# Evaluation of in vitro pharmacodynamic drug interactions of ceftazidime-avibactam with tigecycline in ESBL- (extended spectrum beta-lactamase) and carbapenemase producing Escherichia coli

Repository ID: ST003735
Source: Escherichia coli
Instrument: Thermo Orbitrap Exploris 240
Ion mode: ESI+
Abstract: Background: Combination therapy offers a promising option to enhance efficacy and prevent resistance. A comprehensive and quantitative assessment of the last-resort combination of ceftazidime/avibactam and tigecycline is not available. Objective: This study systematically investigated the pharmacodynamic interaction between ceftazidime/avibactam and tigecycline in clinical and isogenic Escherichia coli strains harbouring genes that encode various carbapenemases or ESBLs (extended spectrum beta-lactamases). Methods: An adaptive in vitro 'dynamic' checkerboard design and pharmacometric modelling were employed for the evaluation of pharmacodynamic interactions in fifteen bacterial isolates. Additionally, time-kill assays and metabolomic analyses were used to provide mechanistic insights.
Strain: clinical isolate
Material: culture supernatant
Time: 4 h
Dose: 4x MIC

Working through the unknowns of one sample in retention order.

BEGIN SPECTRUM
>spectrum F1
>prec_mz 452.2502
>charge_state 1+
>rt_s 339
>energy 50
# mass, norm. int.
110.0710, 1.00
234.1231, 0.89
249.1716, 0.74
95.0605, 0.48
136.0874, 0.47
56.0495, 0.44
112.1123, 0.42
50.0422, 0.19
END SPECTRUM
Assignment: Ion formula probably C21H34N5O6+. This scan alone may not settle the call. Estimated probability 0.77.
Peak formulas, by exact mass: 56.0495: C3H6N+; 95.0605: C5H7N2+; 110.0710: C5H8N3+; 112.1123: C7H14N+; 136.0874: C7H10N3+; 234.1231: C12H16N3O2+; 249.1716: C13H21N4O+

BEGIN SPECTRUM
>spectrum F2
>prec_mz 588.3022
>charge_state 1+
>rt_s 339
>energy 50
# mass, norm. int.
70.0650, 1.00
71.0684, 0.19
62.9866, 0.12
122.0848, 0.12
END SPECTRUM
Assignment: Tentatively CC(C)C(NC(=O)C1CCCN1)C(=O)NC(CCC(=O)O)C(=O)N1CCCC1C(=O)NC(Cc1ccccc1)C(=O)O or a related isomer (C29H41N5O8, [M+H]+). This scan alone may not settle the call. Estimated probability 0.51.
Possible structures for C29H41N5O8 [M+H]+ (probability): CC(C)C(NC(=O)C1CCCN1)C(=O)NC(CCC(=O)O)C(=O)N1CCCC1C(=O)NC(Cc1ccccc1)C(=O)O (35%); CC(C)C(N)C(=O)N1CCCC1C(=O)NC(CCC(=O)O)C(=O)N1CCCC1C(=O)NC(Cc1ccccc1)C(=O)O (in silico) (5%); something else (60%)
Peak formulas, by exact mass: 70.0650: C4H8N+

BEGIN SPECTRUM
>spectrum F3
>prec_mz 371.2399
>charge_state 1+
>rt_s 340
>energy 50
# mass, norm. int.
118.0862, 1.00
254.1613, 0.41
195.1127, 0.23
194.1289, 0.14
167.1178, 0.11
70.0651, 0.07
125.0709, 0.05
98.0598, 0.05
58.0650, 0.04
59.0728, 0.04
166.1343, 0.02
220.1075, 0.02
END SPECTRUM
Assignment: Tentative formulas, best first: C16H31N6O4+, score 0.57. Top candidate: [M+H]+ of C16H30N6O4. Under C16H31N6O4+: fragment formulas: 254.1613 C11H20N5O2+, 195.1127 C10H15N2O2+, 194.1289 C10H16N3O+, 167.1178 C9H15N2O+, 125.0709 C6H9N2O+, 118.0862 C5H12NO2+, 98.0598 C5H8NO+, 70.0651 C4H8N+.

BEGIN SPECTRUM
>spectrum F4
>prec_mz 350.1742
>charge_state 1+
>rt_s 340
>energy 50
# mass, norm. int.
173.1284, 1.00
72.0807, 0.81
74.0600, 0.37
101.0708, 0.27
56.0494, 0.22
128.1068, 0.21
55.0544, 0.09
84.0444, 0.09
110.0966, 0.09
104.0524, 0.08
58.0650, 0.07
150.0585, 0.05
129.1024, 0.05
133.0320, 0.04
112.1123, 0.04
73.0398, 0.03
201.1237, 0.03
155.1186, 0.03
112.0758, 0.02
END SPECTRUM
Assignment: Tentatively Thr-Val-Met, CSCCC(NC(=O)C(NC(=O)C(N)C(C)O)C(C)C)C(=O)O or a related isomer (C14H27N3O5S, [M+H]+). Estimated probability 0.68.
Possible structures for C14H27N3O5S [M+H]+ (probability): Thr-Val-Met, CSCCC(NC(=O)C(NC(=O)C(N)C(C)O)C(C)C)C(=O)O (68%); Val-Thr-Met, CSCCC(NC(=O)C(NC(=O)C(N)C(C)C)C(C)O)C(=O)O (5%); something else (27%)
Peak formulas, by exact mass: 55.0544: C4H7+; 56.0494: C3H6N+; 58.0650: C3H8N+; 72.0807: C4H10N+; 74.0600: C3H8NO+; 84.0444: C4H6NO+; 101.0708: C4H9N2O+; 104.0524: C4H10NS+; 110.0966: C7H12N+; 128.1068: C7H14NO+; 129.1024: C6H13N2O+; 133.0320: C5H9O2S+; 150.0585: C5H12NO2S+; 173.1284: C8H17N2O2+

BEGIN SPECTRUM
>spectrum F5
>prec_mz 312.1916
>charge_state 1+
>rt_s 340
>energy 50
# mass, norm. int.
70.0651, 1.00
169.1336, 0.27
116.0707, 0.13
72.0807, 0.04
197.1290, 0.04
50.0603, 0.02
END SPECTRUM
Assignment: Tentatively Pro-Val-Pro, CC(C)C(NC(=O)C1CCCN1)C(=O)N1CCCC1C(=O)O or a related isomer (C15H25N3O4, [M+H]+). Likely class: Carboxylic acids and derivatives. Estimated probability 0.64.
Possible structures for C15H25N3O4 [M+H]+ (probability): Pro-Val-Pro, CC(C)C(NC(=O)C1CCCN1)C(=O)N1CCCC1C(=O)O (64%); Val-pro-pro, CC(C)C(N)C(=O)N1CCCC1C(=O)N1CCCC1C(=O)O (6%); something else (30%)
Peak formulas, by exact mass: 70.0651: C4H8N+; 72.0807: C4H10N+; 116.0707: C5H10NO2+; 169.1336: C9H17N2O+

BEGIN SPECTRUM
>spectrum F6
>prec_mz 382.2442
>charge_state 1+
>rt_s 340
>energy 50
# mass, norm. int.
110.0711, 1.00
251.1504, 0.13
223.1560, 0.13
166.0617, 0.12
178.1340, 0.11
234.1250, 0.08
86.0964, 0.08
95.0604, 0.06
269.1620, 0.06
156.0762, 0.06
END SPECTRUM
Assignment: Tentatively CCC(C)C(N)C(=O)NC(Cc1cnc[nH]1)C(=O)NC(CC(C)C)C(=O)O or a related isomer (C18H31N5O4, [M+H]+). Likely class: Polypeptides. Estimated probability 0.53.
Possible structures for C18H31N5O4 [M+H]+ (probability): CC(C)CC(N)C(=O)NC(Cc1cnc[nH]1)C(=O)NC(CC(C)C)C(=O)O (15%); CCC(C)C(NC(=O)C(Cc1cnc[nH]1)NC(=O)C(N)CC(C)C)C(=O)O (9%); CCC(C)C(N)C(=O)NC(Cc1cnc[nH]1)C(=O)NC(CC(C)C)C(=O)O (5%); CCC(C)C(N)C(=O)NC(Cc1cnc[nH]1)C(=O)NC(C(=O)O)C(C)CC (4%); something else (67%)
Peak formulas, by exact mass: 86.0964: C5H12N+; 95.0604: C5H7N2+; 110.0711: C5H8N3+; 156.0762: C6H10N3O2+; 166.0617: C7H8N3O2+; 178.1340: C10H16N3+; 223.1560: C11H19N4O+; 251.1504: C12H19N4O2+

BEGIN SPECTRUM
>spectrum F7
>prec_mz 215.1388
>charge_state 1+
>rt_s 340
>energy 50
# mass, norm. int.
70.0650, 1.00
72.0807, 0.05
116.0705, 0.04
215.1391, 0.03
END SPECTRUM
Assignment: Likely H-Pro-Val-OH, CC(C)C(NC(=O)C1CCCN1)C(=O)O or a close isomer (C10H18N2O3, [M+H]+). Likely class: Carboxylic acids and derivatives. Estimated probability 0.78.
Possible structures for C10H18N2O3 [M+H]+ (probability): H-Pro-Val-OH, CC(C)C(NC(=O)C1CCCN1)C(=O)O (78%); something else (22%)
Peak formulas, by exact mass: 70.0650: C4H8N+; 72.0807: C4H10N+; 116.0705: C5H10NO2+ loss of C5H9NO; 215.1391: precursor

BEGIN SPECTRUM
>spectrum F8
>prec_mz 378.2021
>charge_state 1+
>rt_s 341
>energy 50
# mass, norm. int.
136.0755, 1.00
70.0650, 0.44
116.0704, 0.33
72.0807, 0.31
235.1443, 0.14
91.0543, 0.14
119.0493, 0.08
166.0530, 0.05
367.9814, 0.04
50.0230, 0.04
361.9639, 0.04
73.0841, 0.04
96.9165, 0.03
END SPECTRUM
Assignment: Tentatively Val-Tyr-Pro, CC(C)C(N)C(=O)NC(Cc1ccc(O)cc1)C(=O)N1CCCC1C(=O)O or a related isomer (C19H27N3O5, [M+H]+). Likely class: Carboxylic acids and derivatives. Estimated probability 0.51.
Possible structures for C19H27N3O5 [M+H]+ (probability): Val-Tyr-Pro, CC(C)C(N)C(=O)NC(Cc1ccc(O)cc1)C(=O)N1CCCC1C(=O)O (51%); Tyr-Val-Pro, CC(C)C(NC(=O)C(N)Cc1ccc(O)cc1)C(=O)N1CCCC1C(=O)O (5%); something else (44%)
Peak formulas, by exact mass: 70.0650: C4H8N+; 72.0807: C4H10N+; 91.0543: C7H7+; 116.0704: C5H10NO2+; 119.0493: C8H7O+; 136.0755: C8H10NO+; 235.1443: C13H19N2O2+

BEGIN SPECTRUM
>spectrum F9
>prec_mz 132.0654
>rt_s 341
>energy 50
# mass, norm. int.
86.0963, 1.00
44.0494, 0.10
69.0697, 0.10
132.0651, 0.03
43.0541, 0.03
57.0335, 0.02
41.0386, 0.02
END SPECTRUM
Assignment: Ion formula C5H10NO3+; adduct and structure open. Much of the strong signal is not assigned to this ion. The spectrum may be mixed.

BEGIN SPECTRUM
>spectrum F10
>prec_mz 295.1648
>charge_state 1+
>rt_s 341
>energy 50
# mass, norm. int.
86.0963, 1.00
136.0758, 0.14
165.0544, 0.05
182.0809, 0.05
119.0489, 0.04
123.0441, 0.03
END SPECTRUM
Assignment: Tentatively H-Leu-Tyr-OH, CC(C)CC(N)C(=O)NC(Cc1ccc(O)cc1)C(=O)O or a related isomer (C15H22N2O4, [M+H]+). Likely class: Carboxylic acids and derivatives. Estimated probability 0.65.
Possible structures for C15H22N2O4 [M+H]+ (probability): H-Leu-Tyr-OH, CC(C)CC(N)C(=O)NC(Cc1ccc(O)cc1)C(=O)O (65%); Ile-Tyr, CCC(C)C(N)C(=O)NC(Cc1ccc(O)cc1)C(=O)O (11%); something else (24%)
Peak formulas, by exact mass: 86.0963: C5H12N+; 136.0758: C8H10NO+; 165.0544: C9H9O3+; 182.0809: C9H12NO3+

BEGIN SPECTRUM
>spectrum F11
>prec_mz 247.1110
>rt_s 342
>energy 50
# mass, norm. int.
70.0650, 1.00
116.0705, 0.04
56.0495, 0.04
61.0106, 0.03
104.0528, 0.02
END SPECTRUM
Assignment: Likely Methionylproline, CSCCC(N)C(=O)N1CCCC1C(=O)O or a close isomer (C10H18N2O3S, [M+H]+). Likely class: Carboxylic acids and derivatives. Estimated probability 0.73.
Possible structures for C10H18N2O3S [M+H]+ (probability): Methionylproline, CSCCC(N)C(=O)N1CCCC1C(=O)O (73%); Prolyl-Methionine, CSCCC(NC(=O)C1CCCN1)C(=O)O (4%); something else (23%)
Peak formulas, by exact mass: 56.0495: C3H6N+; 70.0650: C4H8N+; 116.0705: C5H10NO2+

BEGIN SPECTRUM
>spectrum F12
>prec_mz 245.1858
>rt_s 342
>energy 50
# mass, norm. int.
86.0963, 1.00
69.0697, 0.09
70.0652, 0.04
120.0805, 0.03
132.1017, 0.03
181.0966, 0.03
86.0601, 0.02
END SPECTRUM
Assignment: Tentatively H-Leu-Ile-OH, CCC(C)C(NC(=O)C(N)CC(C)C)C(=O)O or a related isomer (C12H24N2O3, [M+H]+). Likely class: Carboxylic acids and derivatives. Estimated probability 0.57.
Peak formulas, by exact mass: 69.0697: C5H9+; 70.0652: C4H8N+; 86.0963: C5H12N+

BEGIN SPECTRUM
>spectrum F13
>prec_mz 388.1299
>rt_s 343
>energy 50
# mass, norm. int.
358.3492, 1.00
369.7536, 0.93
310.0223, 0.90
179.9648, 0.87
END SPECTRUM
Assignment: Ion formula C14H27KN3O5S+; adduct and structure open. Another ion of the same compound would help confirm this. Much of the strong signal is not assigned to this ion.

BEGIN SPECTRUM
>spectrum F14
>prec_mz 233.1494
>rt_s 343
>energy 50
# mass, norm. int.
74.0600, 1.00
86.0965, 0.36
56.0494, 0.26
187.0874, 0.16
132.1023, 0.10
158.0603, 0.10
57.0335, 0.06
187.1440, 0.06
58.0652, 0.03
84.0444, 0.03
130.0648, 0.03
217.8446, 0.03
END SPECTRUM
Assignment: Likely formula C10H20N2O4 ([M+H]+, ion C10H21N2O4+). Estimated probability 0.97.
Possible structures for C10H20N2O4 [M+H]+ (probability): Threonylleucine, CC(C)CC(NC(=O)C(N)C(C)O)C(=O)O (30%); Thr-Ile, CCC(C)C(NC(=O)C(N)C(C)O)C(=O)O (10%); something else (60%)
Peak formulas, by exact mass: 56.0494: C3H6N+; 57.0335: C3H5O+; 74.0600: C3H8NO+; 86.0965: C5H12N+; 132.1023: C6H14NO2+; 187.1440: C9H19N2O2+ loss of CH2O2

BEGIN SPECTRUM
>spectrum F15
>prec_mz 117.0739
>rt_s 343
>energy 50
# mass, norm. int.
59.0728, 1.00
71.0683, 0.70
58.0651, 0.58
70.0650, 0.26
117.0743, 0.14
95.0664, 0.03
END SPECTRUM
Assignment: Likely Proline, O=C(O)C1CCCN1 (C5H9NO2, [M+H]+). Likely class: Carboxylic acids and derivatives. What was isolated is the M+1 isotope of that ion. Estimated probability 0.84.

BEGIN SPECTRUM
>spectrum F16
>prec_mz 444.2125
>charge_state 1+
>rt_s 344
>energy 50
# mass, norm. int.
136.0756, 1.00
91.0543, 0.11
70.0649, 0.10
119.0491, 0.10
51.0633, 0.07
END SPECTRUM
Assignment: Likely Tyr-Tyr-Val, CC(C)C(NC(=O)C(Cc1ccc(O)cc1)NC(=O)C(N)Cc1ccc(O)cc1)C(=O)O or a close isomer (C23H29N3O6, [M+H]+). Likely class: Carboxylic acids and derivatives. Estimated probability 0.72.
Possible structures for C23H29N3O6 [M+H]+ (probability): Tyr-Tyr-Val, CC(C)C(NC(=O)C(Cc1ccc(O)cc1)NC(=O)C(N)Cc1ccc(O)cc1)C(=O)O (72%); something else (28%)
Peak formulas, by exact mass: 70.0649: C4H8N+; 91.0543: C7H7+; 119.0491: C8H7O+; 136.0756: C8H10NO+
